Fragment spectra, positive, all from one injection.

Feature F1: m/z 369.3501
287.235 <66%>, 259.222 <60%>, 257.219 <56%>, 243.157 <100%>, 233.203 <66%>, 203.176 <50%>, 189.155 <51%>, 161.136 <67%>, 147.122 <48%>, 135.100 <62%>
Composition C27H45+; not identified further. This scan alone may not settle the call. Some main peaks are unassigned, so the spectrum may be mixed. Retention time: 1649 s.

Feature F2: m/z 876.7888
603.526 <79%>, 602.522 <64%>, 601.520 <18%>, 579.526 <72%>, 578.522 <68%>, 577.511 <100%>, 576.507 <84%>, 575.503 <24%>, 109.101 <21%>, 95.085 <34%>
Composition C55H104NO6+; not identified further. The selected precursor is its M+2 isotope peak. Retention time: 1650 s.

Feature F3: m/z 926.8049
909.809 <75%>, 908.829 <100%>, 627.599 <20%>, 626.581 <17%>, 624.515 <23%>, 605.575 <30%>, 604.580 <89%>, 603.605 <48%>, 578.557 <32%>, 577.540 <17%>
Best ion formula, uncertain: C59H106NO6+. The selected precursor is its M+2 isotope peak. Retention time: 1652 s.

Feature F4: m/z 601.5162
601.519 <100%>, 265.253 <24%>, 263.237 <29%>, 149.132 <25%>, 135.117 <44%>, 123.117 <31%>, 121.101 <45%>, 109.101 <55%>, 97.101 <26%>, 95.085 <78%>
Likely formula C39H70O5 ([M+H-H2O]+, ion C39H69O4+). (p = 0.85). Retention time: 1653 s.
Peak assignments: 95.085: C7H11+ | 97.101: C7H13+ | 109.101: C8H13+ | 121.101: C9H13+ | 123.117: C9H15+ | 135.117: C10H15+ | 149.132: C11H17+ | 263.237: C18H31O+ | 265.253: C18H33O+ | 601.519: C39H69O4+ (precursor)

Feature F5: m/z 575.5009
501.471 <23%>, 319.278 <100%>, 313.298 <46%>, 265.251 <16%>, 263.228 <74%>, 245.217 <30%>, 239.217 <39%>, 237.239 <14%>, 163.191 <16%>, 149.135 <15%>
Composition C37H67O4+; not identified further. This scan alone may not settle the call. Some main peaks are unassigned, so the spectrum may be mixed. Retention time: 1653 s.

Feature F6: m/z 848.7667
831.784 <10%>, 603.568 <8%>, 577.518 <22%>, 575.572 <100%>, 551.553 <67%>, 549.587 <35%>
Composition C53H102NO6+; not identified further. This scan alone may not settle the call. Retention time: 1655 s.

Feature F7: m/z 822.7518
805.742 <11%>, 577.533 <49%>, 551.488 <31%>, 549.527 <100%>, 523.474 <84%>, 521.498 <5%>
Best ion formula, uncertain: C51H100NO6+. Retention time: 1655 s.

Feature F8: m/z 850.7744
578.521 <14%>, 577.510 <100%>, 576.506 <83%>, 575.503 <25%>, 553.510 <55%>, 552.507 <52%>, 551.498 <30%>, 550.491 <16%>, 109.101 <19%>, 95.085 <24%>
Composition C53H102NO6+; not identified further. The selected precursor is its M+2 isotope peak. Retention time: 1657 s.

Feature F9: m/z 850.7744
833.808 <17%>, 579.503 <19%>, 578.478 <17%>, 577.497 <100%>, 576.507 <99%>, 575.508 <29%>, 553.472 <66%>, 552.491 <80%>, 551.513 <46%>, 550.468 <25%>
Best ion formula, uncertain: C53H102NO6+. The selected precursor is its M+2 isotope peak. Retention time: 1657 s.

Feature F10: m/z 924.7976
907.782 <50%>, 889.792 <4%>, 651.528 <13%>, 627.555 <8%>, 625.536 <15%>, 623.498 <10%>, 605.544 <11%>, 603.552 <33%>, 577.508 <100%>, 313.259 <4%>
Composition C59H106NO6+; not identified further. Retention time: 1658 s.

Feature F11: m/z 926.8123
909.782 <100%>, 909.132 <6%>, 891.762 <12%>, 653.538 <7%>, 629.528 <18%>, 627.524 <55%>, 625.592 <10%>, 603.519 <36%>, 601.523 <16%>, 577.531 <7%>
Composition C59H108NO6+; not identified further. Retention time: 1660 s.

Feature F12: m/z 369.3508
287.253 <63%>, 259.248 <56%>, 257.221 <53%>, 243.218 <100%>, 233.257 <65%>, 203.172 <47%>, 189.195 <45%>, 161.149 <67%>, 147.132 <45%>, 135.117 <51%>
Composition C27H45+; not identified further. This scan alone may not settle the call. Some main peaks are unassigned, so the spectrum may be mixed. Retention time: 1662 s.

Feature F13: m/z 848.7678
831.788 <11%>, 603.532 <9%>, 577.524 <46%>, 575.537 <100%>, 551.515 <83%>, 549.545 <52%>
Best ion formula, uncertain: C53H102NO6+. (p = 0.80). Retention time: 1664 s.
Peak assignments: 575.537: C38H71O3+ | 603.532: C39H71O4+

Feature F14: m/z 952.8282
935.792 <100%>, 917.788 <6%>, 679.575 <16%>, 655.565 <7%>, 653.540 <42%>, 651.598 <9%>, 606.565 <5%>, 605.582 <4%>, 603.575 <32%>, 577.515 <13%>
Best ion formula, uncertain: C61H110NO6+. This scan alone may not settle the call. Retention time: 1667 s.

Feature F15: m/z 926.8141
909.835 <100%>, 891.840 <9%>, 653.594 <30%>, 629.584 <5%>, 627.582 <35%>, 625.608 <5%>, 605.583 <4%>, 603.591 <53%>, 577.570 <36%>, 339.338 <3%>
Best ion formula, uncertain: C59H108NO6+. This scan alone may not settle the call. Retention time: 1668 s.

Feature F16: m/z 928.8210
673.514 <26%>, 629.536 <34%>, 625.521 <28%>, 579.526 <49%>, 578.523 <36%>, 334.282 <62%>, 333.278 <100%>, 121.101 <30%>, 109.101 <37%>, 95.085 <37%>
Best ion formula, uncertain: C59H108NO6+. The selected precursor is its M+2 isotope peak. (p = 0.80). Retention time: 1669 s.

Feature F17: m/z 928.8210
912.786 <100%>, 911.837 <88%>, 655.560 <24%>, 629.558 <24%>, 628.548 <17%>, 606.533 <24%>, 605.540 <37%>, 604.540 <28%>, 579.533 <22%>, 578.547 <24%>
Best ion formula, uncertain: C59H108NO6+. The selected precursor is its M+2 isotope peak. Retention time: 1669 s.

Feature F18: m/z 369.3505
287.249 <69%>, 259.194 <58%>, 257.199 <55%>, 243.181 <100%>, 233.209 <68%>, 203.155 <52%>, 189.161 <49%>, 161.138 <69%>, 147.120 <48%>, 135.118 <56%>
Best ion formula, uncertain: C27H45+. This scan alone may not settle the call. Some main peaks are unassigned, so the spectrum may be mixed. Retention time: 1671 s.

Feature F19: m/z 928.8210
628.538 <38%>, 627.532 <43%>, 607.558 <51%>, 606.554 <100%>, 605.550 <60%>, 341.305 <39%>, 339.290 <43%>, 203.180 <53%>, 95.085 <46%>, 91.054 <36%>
Composition C59H108NO6+; not identified further. Likely class: Glycerolipids. The selected precursor is its M+2 isotope peak. (p = 0.91). Retention time: 1671 s.

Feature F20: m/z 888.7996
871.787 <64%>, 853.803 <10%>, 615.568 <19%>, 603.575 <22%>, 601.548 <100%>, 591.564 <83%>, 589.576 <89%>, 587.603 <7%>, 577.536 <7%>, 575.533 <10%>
Composition C56H106NO6+; not identified further. This scan alone may not settle the call. Retention time: 1673 s.

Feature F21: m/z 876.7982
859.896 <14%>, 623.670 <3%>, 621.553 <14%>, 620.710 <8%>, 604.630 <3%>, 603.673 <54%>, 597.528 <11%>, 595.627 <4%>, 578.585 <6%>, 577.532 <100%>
Best ion formula, uncertain: C55H106NO6+. Retention time: 1674 s.

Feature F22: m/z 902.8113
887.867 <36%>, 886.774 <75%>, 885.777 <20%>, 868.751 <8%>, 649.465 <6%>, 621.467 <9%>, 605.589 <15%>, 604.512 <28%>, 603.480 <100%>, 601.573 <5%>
Best ion formula, uncertain: C57H108NO6+. This scan alone may not settle the call. Some main peaks are unassigned, so the spectrum may be mixed. Retention time: 1674 s.

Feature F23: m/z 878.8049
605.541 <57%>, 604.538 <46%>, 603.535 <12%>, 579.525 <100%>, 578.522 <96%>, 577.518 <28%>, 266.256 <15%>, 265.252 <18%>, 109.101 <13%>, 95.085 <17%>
Composition C55H106NO6+; not identified further. The selected precursor is its M+2 isotope peak. Retention time: 1675 s.

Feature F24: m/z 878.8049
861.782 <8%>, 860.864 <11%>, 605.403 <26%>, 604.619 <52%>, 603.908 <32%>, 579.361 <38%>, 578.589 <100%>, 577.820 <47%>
Best ion formula, uncertain: C55H106NO6+. The selected precursor is its M+2 isotope peak. Retention time: 1675 s.

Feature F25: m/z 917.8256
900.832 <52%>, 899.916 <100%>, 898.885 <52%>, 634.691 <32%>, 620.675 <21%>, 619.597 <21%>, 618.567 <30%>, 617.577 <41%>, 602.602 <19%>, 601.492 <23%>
Best ion formula, uncertain: C57H109N2O6+. Another ion of the same compound would help confirm this. Retention time: 1676 s.

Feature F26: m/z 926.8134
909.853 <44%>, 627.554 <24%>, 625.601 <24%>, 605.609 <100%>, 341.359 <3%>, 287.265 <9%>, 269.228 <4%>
Best ion formula, uncertain: C59H108NO6+. (p = 0.77). Retention time: 1678 s.
Peak assignments: 627.554: C38H75O6+

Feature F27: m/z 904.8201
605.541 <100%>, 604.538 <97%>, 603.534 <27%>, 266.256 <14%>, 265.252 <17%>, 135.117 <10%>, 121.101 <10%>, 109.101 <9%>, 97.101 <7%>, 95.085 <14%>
Best ion formula, uncertain: C57H108NO6+. The selected precursor is its M+2 isotope peak. Retention time: 1678 s.

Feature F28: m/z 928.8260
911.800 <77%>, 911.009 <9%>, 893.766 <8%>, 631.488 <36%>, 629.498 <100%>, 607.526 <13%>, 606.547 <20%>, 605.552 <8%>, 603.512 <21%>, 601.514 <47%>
Composition C59H110NO6+; not identified further. This scan alone may not settle the call. Retention time: 1680 s.

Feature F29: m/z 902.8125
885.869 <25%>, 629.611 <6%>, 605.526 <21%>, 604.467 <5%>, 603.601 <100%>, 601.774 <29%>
Best ion formula, uncertain: C57H108NO6+. Retention time: 1682 s.

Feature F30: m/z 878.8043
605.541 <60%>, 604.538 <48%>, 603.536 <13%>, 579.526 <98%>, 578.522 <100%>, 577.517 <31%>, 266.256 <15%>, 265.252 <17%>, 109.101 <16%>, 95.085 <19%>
Composition C55H106NO6+; not identified further. The selected precursor is its M+2 isotope peak. Retention time: 1684 s.

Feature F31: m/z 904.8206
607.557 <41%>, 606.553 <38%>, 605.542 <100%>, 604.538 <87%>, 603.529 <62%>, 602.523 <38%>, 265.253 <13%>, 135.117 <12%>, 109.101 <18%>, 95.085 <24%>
Best ion formula, uncertain: C57H108NO6+. The selected precursor is its M+2 isotope peak. Retention time: 1686 s.

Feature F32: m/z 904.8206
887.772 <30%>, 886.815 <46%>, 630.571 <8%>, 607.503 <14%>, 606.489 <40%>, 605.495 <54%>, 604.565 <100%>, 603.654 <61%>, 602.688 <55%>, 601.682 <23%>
Best ion formula, uncertain: C57H108NO6+. The selected precursor is its M+2 isotope peak. Retention time: 1686 s.

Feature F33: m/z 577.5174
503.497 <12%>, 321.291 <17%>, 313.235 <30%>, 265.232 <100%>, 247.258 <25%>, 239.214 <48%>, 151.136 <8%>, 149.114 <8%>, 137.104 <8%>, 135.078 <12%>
Composition C37H69O4+; not identified further. This scan alone may not settle the call. Retention time: 1686 s.

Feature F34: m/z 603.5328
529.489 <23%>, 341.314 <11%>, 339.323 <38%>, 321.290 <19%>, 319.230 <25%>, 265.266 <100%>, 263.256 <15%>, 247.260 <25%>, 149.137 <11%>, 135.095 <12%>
Composition C39H71O4+; not identified further. This scan alone may not settle the call. Some main peaks are unassigned, so the spectrum may be mixed. Retention time: 1687 s.

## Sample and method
Organism: Homo sapiens
Preparation in this study: Modified Folch chloroform/methanol extraction of 25 µL plasma; reversed-phase CSH C18 LC with positive ESI on an LTQ Orbitrap Velos; Agilent 6560 IM-QTOF also used.
Sample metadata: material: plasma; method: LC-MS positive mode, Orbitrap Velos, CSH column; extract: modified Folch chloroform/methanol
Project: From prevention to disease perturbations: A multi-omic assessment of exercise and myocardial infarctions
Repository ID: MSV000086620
